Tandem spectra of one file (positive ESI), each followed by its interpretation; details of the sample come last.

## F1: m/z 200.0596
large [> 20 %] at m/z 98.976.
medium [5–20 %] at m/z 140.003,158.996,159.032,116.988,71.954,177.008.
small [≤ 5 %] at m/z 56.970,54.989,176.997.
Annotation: Likely calcium adduct ion: CaC7H14NO3+. Estimated probability 0.58. tR 8.8 min.

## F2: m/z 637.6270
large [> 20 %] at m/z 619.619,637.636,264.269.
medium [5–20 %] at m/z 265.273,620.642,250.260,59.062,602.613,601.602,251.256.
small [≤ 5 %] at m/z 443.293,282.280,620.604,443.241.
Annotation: Ranked ion formulas (unconfirmed): C40H81N2O3+ (50% of fragment height); C45H81O+ (22% of fragment height). The first would be C40H80N2O3 as [M+H]+. Assuming C40H81N2O3+: main product ions: 619.619 C40H79N2O2+, 601.602 C40H77N2O+, 264.269 C18H34N+. Precursor loses H2O to 619.619. tR 8.8 min.

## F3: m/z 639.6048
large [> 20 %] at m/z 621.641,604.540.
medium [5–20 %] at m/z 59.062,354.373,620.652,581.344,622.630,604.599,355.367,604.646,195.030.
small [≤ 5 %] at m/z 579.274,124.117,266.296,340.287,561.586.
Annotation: Best ion formula, uncertain: C42H80NaO2+. This ion alone may not settle the call. tR 8.9 min.

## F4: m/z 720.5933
large [> 20 %] at m/z 369.352 [C27H45+],720.599 [C47H78NO4+ (precursor)],579.535 [C37H71O4+].
medium [5–20 %] at m/z 605.549 [C39H73O4+],702.709,685.713,59.063,703.590,703.708,703.568 [C47H75O4+ (loss of NH3)],317.215.
small [≤ 5 %] at m/z 161.130,548.194,454.422,391.283,259.245,703.544,299.207,135.082,703.503.
Annotation: [M+NH4]+ of C47H74O4; best candidate, uncertain: CCCCCC(O)C=CC1C(=O)C=CC1CC=CCCCC(=O)OC1CCC2(C)C(=CCC3C2CCC2(C)C(C(C)CCCC(C)C)CCC32)C1. Estimated probability 0.67. tR 8.9 min.
Possible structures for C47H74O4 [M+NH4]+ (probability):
0.67 CCCCCC(O)C=CC1C(=O)C=CC1CC=CCCCC(=O)OC1CCC2(C)C(=CCC3C2CCC2(C)C(C(C)CCCC(C)C)CCC32)C1
0.33 other

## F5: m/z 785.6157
large [> 20 %] at m/z 785.605.
medium [5–20 %] at m/z 195.037,184.072.
small [≤ 5 %] at m/z 429.374 [C29H49O2+],768.531,725.714,59.063,591.529,310.311 [C20H40NO+],768.650,703.659,217.020,711.688,703.567,237.081,672.635,369.340,768.565,725.571,703.640 [C44H83N2O4+ (loss of H3O3P)],672.616,116.966.
Annotation: Likely the lipid PC O-36:4 (C44H82NO7P, [M+NH4]+). Estimated probability 0.73. tR 9.0 min.

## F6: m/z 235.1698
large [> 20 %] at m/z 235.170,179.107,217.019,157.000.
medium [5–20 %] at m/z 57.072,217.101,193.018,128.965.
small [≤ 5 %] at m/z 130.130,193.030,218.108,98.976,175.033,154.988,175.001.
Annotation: Tentatively 3,5-Ditert-butyl-4-hydroxybenzaldehyde, CC(C)(C)c1cc(C=O)cc(C(C)(C)C)c1O or a related isomer (C15H22O2, [M+H]+). tR 9.0 min.

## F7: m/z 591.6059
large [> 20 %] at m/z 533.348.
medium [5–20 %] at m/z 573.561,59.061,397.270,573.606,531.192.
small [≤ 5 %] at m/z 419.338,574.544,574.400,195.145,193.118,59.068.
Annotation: Best ion formula, uncertain: C40H79O2+. This ion alone may not settle the call. tR 9.1 min.

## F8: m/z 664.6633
large [> 20 %] at m/z 646.648 [C43H84NO2+ (loss of H2O)],264.268 [C18H34N+],664.663 [C43H86NO3+ (precursor)].
medium [5–20 %] at m/z 628.640 [C43H82NO+ (loss of 2 H2O)],647.664,282.279 [C18H36NO+].
small [≤ 5 %] at m/z 252.268,616.634.
Annotation: Likely formula C43H85NO3 ([M+H]+, ion C43H86NO3+). This scan alone may not settle the call. Estimated probability 0.74. tR 9.2 min.

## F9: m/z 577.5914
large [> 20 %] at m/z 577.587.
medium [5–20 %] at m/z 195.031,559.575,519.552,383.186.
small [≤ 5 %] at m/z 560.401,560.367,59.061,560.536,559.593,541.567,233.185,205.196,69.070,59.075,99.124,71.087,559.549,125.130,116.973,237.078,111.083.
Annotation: Small ions: 69.070 C5H9+, 59.061 C2H7N2+. tR 9.3 min.

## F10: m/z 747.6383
large [> 20 %] at m/z 747.641 [C49H83N2O3+ (precursor)],681.619 [C46H81O3+ (loss of C3H2N2)].
medium [5–20 %] at m/z 687.630 [C48H81NO+•],59.062.
small [≤ 5 %] at m/z 665.629 [C46H81O2+ (loss of C3H2N2O)],553.621,703.615 [C47H79N2O2+ (loss of C2H4O)],730.697,712.709,640.636,730.536,729.724,90.055 [C3H8NO2+],640.598,627.590 [C46H75+],327.298,195.040,640.622,88.075,407.353 [C26H47O3+],641.621,552.627,730.769,729.690,703.585,687.660,684.677,680.635.
Annotation: Best ion formula, uncertain: C49H83N2O3+. This ion alone may not settle the call. Estimated probability 0.85. tR 9.3 min.

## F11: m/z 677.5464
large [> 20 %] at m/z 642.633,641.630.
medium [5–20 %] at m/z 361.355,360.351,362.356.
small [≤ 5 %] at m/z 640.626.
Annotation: Reads as inorganic or metal-containing ion. Estimated probability 0.80. tR 9.3 min.

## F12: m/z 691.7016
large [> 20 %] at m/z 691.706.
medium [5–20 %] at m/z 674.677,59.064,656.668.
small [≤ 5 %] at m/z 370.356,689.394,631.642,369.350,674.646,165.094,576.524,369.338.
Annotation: Precursor loses NH3 to 674.677, H2O + NH3 to 656.668. tR 9.5 min.

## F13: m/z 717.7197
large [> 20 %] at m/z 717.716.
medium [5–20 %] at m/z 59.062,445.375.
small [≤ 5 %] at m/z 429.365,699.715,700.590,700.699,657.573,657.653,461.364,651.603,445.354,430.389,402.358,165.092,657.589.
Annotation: Precursor loses NH3 to 700.699, H2O to 699.715. tR 9.6 min.

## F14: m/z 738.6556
large [> 20 %] at m/z 738.661 [C45H88NO6+ (precursor)],465.396 [C29H53O4+].
medium [5–20 %] at m/z 549.485 [C35H65O4+],720.735,439.378 [C27H51O4+],577.518 [C37H69O4+],493.417 [C30H55NO4+•],721.482,703.569,605.563 [C43H73O+],551.500,467.408 [C29H55O4+].
small [≤ 5 %] at m/z 721.755,495.431,437.360,721.573,720.707,703.695,721.706,521.453,509.441,720.760,521.471,59.064,702.693,685.696,605.538,237.226.
Annotation: Best ion formula, uncertain: C45H88NO6+. Estimated probability 0.78. tR 9.6 min.

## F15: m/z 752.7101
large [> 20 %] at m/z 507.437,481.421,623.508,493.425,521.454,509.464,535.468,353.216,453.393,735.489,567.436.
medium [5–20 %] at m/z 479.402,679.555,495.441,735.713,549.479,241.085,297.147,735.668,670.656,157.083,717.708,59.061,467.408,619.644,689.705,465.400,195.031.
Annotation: Ion formula C47H94NO5+; adduct and structure open. tR 9.7 min.

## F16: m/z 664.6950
large [> 20 %] at m/z 647.667 [C44H87O2+ (loss of NH3)],664.701 [C44H90NO2+ (precursor)],589.616,647.543.
medium [5–20 %] at m/z 608.395,629.649,551.319,496.269,552.327,123.126,647.583,367.357 [C24H47O2+],71.086 [C5H11+],59.064.
small [≤ 5 %] at m/z 283.266 [C18H35O2+],629.535,395.387 [C26H51O2+],571.626,127.146,647.726,629.660,85.110,109.102,325.306,57.072,137.136,370.368,199.165.
Annotation: Best ion formula, uncertain: C44H90NO2+. Class: Fatty Acyls. Estimated probability 0.82. tR 9.7 min.

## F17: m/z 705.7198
large [> 20 %] at m/z 705.721 [C46H93N2O2+ (precursor)].
medium [5–20 %] at m/z 59.062,369.352 [C27H45+],688.696 [C46H90NO2+ (loss of NH3)],370.361 [C27H46+•].
small [≤ 5 %] at m/z 688.633,451.355,59.074,195.037,688.718,670.658,452.975.
Annotation: Best ion formula, uncertain: C46H93N2O2+. This ion alone may not settle the call. Estimated probability 0.80. tR 9.7 min.

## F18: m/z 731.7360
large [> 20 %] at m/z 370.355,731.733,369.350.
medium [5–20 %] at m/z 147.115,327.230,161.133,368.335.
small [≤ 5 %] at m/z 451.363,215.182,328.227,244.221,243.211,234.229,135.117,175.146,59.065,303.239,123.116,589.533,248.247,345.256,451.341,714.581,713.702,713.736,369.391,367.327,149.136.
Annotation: Ranked ion formulas (unconfirmed): C48H95N2O2+ (62% of fragment height). Assuming C48H95N2O2+: fragment formulas: 368.335 C26H42N+, 161.133 C12H17+. tR 9.7 min.

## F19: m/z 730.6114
large [> 20 %] at m/z 369.351 [C27H45+],730.611 [C49H80NO3+ (precursor)].
medium [5–20 %] at m/z 147.117 [C11H15+].
small [≤ 5 %] at m/z 695.577 [C49H75O2+ (loss of H2O + NH3)],243.210,161.132,135.115,175.149,367.330,287.272,327.234.
Annotation: Likely the lipid CE 22:6;O (C49H76O3, [M+NH4]+). Estimated probability 0.84. tR 9.8 min.

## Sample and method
Species: Mus musculus
Health: diabetic
Genotype: db/db diabetic
Material: Plasma
Method: positive ion mode
Project: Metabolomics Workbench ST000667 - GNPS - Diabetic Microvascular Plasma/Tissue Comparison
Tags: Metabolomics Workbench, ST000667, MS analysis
